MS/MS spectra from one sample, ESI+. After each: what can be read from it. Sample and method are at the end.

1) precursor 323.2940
323.2967/1.00 [C21H39O2+ (precursor)]  155.1059/0.74 [C9H15O2+]  183.1370/0.49 [C11H19O2+]  321.3139/0.18  109.0646/0.10 [C7H9O+]  305.2870/0.10 [C21H37O+]  95.0831/0.10  149.1277/0.10  321.2508/0.09  99.0673/0.07
156.1413/0.07  63.9033/0.07  193.1889/0.07  261.2193/0.07  184.1416/0.07  93.0684/0.05  109.0998/0.05  137.1312/0.05  303.3027/0.05  321.1513/0.05
156.1085/0.05
Likely formula C21H38O2 ([M+H]+, ion C21H39O2+). This scan alone may not settle the call. Estimated probability 0.72. Observed at 636 s.
Ranked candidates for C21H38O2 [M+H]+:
  decyl undec-10-ynoate, C#CCCCCCCCCC(=O)OCCCCCCCCCC 0.16
  3-Hexadecyl-5-methylfuran-2(5H)-one, CCCCCCCCCCCCCCCCC1=CC(C)OC1=O 0.05
  other 0.79

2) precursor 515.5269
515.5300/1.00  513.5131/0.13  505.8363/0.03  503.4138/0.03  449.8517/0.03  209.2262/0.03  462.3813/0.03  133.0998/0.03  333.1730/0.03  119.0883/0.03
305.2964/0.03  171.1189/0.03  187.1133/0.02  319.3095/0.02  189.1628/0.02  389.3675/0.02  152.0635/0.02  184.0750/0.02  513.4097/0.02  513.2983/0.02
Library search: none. Candidate ion formulas, none certain: C35H67N2+ 0.10. Observed at 636 s.

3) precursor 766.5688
184.0740/1.00 [C5H15NO4P+]  766.5700/0.43 [C44H81NO7P+ (precursor)]  763.4641/0.26  283.1160/0.17  265.1075/0.14  764.6216/0.10  266.1100/0.10  764.4657/0.09  764.5573/0.09  185.0767/0.08
247.0993/0.08  219.0999/0.06  762.6205/0.05  147.1144/0.05  104.1073/0.05 [C5H14NO+]  124.9986/0.05  168.0800/0.05  152.0573/0.04  381.1795/0.04  763.6270/0.04
305.1008/0.04  746.6158/0.04
Ion formula probably C44H81NO7P+. Estimated probability 0.75. Observed at 642 s.

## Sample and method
Species: Tunicata
MS platform: Bruker Maxis qTOF
Study design: Extracts of South African tunicates were profiled by LC-MS/MS for molecular networking. The runs are individual collected specimens with no designed comparison.
Preparation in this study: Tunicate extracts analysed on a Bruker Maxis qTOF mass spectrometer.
Material: tunicate extract
Method: Bruker Maxis qTOF
Setting: South Africa marine collection
Title: South African Tunicate Collection
Repository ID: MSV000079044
